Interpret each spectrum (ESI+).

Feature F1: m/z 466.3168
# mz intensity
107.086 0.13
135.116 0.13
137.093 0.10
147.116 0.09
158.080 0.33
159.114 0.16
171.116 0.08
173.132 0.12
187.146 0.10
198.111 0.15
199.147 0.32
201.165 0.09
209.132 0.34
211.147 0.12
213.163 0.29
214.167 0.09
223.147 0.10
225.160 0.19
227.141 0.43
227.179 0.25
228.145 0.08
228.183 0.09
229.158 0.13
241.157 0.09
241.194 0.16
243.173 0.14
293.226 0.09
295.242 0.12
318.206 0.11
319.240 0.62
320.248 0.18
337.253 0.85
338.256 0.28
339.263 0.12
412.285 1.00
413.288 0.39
Likely glycocholic acid, CC(CCC(=O)NCC(=O)O)C1CCC2C3C(O)CC4CC(O)CCC4(C)C3CC(O)C12C (C26H43NO6, [M+H]+). Class: Steroids and steroid derivatives. Confidence 0.88. tR 4.7 min.
Ranked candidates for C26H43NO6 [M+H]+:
  glycocholic acid, CC(CCC(=O)NCC(=O)O)C1CCC2C3C(O)CC4CC(O)CCC4(C)C3CC(O)C12C 0.88
  something else 0.12
Peak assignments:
  m/z 412.285 C26H38NO3+
  m/z 337.253 C24H33O+
  m/z 319.240 C24H31+
  m/z 318.206 C19H28NO3+
  m/z 243.173 C17H23O+
  m/z 241.194 C18H25+
  m/z 241.157 C17H21O+
  m/z 229.158 C16H21O+
  m/z 227.179 C17H23+
  m/z 227.141 C16H19O+
  m/z 223.147 C17H19+
  m/z 213.163 C16H21+
  m/z 211.147 C16H19+
  m/z 209.132 C16H17+
  m/z 201.165 C15H21+
  m/z 199.147 C15H19+
  m/z 198.111 C10H16NO3+
  m/z 187.146 C14H19+
  m/z 173.132 C13H17+
  m/z 171.116 C13H15+
  m/z 158.080 C7H12NO3+
  m/z 147.116 C11H15+
  m/z 135.116 C10H15+
  m/z 107.086 C8H11+

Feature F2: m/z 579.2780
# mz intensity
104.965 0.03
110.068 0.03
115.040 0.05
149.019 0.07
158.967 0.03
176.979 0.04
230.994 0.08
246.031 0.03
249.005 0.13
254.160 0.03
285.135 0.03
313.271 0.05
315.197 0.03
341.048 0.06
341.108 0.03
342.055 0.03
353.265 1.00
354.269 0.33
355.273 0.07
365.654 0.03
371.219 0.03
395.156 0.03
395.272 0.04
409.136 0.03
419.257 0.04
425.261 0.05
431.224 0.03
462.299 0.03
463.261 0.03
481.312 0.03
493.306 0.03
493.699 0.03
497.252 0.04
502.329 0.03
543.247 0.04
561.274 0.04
Likely the lipid SQMG 16:0 (C25H48O11S, [M+Na]+). Confidence 0.71. tR 6.3 min.
Peak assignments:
  m/z 341.048 C9H18NaO10S+
  m/z 313.271 C19H37O3+
  m/z 115.040 C5H7O3+

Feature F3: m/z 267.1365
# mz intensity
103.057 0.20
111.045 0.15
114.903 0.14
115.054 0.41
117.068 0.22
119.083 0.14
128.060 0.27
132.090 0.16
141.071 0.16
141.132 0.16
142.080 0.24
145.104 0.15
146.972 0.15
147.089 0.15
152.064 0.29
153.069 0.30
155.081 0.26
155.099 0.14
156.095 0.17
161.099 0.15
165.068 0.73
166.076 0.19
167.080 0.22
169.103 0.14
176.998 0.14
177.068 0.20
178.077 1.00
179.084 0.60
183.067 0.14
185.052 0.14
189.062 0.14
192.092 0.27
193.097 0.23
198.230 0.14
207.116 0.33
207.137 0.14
Ion formula probably C18H19O2+. tR 5.6 min.

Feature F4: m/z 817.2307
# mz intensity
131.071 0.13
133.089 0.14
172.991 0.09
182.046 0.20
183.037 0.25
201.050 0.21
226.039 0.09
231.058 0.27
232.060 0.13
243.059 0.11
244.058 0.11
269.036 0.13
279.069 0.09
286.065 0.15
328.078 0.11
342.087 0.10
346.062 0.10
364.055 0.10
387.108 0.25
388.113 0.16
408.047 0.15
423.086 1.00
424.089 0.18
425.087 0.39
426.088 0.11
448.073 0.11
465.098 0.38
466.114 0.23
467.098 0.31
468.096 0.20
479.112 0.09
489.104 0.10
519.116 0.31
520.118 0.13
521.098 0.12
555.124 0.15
Ion formula probably C36H47Cl2N2O15+. Confidence 0.56. tR 5.6 min.
Ranked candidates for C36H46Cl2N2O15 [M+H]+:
  COC1C(OC2COC(OC3C(O)C(O)COC3N3C(=O)C(=C(O)C=CC=CC=CC=CC=C(Cl)C=C(C)Cl)C(=O)C3CC(N)=O)C(O)C2O)OC(C)C1O 0.34
  something else 0.66
Peak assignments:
  m/z 182.046 C8H8NO4+
  m/z 131.071 C6H11O3+

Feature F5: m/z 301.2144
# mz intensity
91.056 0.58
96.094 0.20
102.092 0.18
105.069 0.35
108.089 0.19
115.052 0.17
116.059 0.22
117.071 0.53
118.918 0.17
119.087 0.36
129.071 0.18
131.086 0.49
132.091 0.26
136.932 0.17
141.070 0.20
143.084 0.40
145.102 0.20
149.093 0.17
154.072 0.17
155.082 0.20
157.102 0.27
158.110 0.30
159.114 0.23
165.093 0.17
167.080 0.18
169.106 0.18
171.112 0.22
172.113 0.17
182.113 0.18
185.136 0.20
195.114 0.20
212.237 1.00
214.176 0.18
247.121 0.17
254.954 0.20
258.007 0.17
Ion formula probably C20H29O2+. Some main peaks are unassigned, so the spectrum may be mixed. tR 6.1 min.

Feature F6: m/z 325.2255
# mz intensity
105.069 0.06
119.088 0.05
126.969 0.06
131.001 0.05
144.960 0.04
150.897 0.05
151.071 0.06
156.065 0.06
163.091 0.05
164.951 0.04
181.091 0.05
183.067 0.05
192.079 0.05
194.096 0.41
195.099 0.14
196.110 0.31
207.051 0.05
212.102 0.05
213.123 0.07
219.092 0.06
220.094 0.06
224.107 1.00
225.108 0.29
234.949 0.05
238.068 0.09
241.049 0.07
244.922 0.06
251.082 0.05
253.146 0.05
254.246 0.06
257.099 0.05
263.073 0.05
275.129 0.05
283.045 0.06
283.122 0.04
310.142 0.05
Ion formula probably C21H29N2O+. This scan alone may not settle the call. Confidence 0.80. tR 4.7 min.
Peak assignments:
  m/z 224.107 C15H14NO+
  m/z 196.110 C14H14N+
  m/z 194.096 C14H12N+
  m/z 105.069 C8H9+

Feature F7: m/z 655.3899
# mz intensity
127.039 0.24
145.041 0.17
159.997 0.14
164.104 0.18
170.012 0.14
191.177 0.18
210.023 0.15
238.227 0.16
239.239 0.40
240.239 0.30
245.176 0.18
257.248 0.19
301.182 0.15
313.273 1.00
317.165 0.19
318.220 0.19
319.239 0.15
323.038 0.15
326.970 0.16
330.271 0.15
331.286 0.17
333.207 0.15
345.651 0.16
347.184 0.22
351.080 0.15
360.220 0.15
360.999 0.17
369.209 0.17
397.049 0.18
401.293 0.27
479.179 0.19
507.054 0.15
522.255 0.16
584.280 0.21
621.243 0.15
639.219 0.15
Ion formula probably C31H59O14+. tR 6.1 min.

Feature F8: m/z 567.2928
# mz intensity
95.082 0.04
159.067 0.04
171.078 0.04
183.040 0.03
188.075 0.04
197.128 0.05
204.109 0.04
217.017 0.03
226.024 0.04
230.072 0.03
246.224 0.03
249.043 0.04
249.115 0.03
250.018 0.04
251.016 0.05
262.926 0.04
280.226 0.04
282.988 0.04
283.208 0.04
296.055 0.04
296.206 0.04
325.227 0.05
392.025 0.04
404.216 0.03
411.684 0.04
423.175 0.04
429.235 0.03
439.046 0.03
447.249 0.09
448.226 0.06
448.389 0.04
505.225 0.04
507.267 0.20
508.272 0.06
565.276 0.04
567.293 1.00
Ion formula probably C31H44NaO8+. This scan alone may not settle the call. Confidence 0.72. tR 5.9 min.
Peak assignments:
  m/z 567.293 C31H44NaO8+ precursor
  m/z 507.267 C29H40NaO6+
  m/z 429.235 C27H34NaO3+
  m/z 423.175 C23H28NaO6+
  m/z 283.208 C20H27O+
  m/z 183.040 C10H8NaO2+
  m/z 171.078 C10H12NaO+

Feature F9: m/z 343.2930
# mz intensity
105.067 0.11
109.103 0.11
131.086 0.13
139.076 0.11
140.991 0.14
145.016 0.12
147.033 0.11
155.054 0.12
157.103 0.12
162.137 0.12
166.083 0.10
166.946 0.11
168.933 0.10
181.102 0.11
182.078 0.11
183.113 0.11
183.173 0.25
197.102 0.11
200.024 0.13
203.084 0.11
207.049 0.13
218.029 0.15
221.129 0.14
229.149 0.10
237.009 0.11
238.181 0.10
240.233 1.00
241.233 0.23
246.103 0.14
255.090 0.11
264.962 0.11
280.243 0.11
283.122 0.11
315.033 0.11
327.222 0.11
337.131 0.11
Ion formula probably C19H39N2O3+. Some main peaks are unassigned, so the spectrum may be mixed. tR 5.1 min.

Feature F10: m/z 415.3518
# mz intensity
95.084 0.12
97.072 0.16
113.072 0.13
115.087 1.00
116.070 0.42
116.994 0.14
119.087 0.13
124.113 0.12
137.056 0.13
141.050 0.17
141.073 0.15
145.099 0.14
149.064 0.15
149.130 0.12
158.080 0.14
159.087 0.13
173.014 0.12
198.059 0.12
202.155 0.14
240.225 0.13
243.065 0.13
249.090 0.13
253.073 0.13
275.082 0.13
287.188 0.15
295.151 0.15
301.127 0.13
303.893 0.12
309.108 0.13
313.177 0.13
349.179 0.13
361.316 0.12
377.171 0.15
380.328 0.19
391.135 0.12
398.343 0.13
Ion formula probably C23H47N2O4+. This scan alone may not settle the call. tR 6.0 min.

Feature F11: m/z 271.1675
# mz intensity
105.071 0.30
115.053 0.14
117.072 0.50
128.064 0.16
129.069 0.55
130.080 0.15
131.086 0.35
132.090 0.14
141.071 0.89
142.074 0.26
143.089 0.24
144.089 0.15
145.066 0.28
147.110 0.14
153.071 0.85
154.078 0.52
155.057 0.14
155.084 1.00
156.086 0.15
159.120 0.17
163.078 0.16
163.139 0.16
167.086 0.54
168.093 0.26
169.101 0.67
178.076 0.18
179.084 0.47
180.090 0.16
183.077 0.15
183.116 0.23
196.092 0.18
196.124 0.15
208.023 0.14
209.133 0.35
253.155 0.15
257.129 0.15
Ion formula probably C18H23O2+. Confidence 0.80. tR 6.4 min.
Peak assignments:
  m/z 253.155 C18H21O+
  m/z 209.133 C16H17+
  m/z 183.116 C14H15+
  m/z 169.101 C13H13+
  m/z 167.086 C13H11+
  m/z 155.084 C12H11+
  m/z 153.071 C12H9+
  m/z 145.066 C10H9O+
  m/z 141.071 C11H9+
  m/z 131.086 C10H11+
  m/z 129.069 C10H9+
  m/z 115.053 C9H7+
  m/z 105.071 C8H9+

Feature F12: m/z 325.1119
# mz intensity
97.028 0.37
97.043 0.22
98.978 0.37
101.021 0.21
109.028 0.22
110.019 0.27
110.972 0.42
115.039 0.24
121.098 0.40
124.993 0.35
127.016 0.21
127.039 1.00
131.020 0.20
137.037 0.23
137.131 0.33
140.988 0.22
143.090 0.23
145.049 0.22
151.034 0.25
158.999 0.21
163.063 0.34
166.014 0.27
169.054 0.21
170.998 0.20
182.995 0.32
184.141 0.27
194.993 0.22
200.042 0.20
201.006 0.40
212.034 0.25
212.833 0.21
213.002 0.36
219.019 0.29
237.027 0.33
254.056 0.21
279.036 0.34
Ion formula probably C12H21O10+. This scan alone may not settle the call. Some main peaks are unassigned, so the spectrum may be mixed. tR 5.7 min.

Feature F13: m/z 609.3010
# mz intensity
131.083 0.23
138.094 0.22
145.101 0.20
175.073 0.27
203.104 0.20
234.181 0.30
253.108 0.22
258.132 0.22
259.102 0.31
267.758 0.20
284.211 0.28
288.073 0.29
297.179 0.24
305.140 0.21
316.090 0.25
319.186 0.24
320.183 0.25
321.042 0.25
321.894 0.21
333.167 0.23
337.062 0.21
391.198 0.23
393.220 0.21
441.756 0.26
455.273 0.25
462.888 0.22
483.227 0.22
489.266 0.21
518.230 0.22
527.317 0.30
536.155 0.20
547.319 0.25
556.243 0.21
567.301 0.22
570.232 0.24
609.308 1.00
Ion formula probably C33H46NaO9+. This scan alone may not settle the call. Confidence 0.58. tR 6.0 min.
Peak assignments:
  m/z 609.308 C33H46NaO9+ precursor
  m/z 489.266 C31H37O5+
  m/z 393.220 C20H34NaO6+
  m/z 391.198 C18H31O9+
  m/z 305.140 C17H21O5+
  m/z 297.179 C18H26NaO2+
  m/z 259.102 C8H19O9+
  m/z 253.108 C13H17O5+
  m/z 145.101 C11H13+

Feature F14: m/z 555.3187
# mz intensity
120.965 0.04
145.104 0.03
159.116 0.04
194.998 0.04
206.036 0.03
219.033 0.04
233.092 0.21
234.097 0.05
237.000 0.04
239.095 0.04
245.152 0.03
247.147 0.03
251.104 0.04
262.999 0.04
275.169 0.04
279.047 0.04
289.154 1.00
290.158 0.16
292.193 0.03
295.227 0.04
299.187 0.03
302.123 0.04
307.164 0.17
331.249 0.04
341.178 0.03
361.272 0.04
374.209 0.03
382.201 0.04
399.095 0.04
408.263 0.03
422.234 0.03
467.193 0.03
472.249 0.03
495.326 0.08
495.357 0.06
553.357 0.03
Composition C24H54NaO8P2+; not identified further. This scan alone may not settle the call. Confidence 0.91. tR 6.2 min.

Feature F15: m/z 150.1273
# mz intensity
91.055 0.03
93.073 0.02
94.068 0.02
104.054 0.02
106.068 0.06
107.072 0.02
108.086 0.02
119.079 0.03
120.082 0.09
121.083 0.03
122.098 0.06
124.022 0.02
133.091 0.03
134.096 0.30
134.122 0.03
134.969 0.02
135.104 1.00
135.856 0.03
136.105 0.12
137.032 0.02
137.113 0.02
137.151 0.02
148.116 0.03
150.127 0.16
Ion formula probably C10H16N+. This scan alone may not settle the call. Confidence 0.77. tR 5.0 min.
Peak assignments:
  m/z 150.127 C10H16N+ precursor
  m/z 134.096 C9H12N+
  m/z 122.098 C8H12N+
  m/z 120.082 C8H10N+

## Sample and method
Organism listed for the study: Scleractinia
Acquired on: maXis
Preparation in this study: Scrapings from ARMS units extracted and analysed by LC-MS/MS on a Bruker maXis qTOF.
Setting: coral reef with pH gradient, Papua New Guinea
Method: maXis qTOF LC-MS
Material: ARMS unit scrapings
Data set: Papua New Guinea pH gradient ARMS
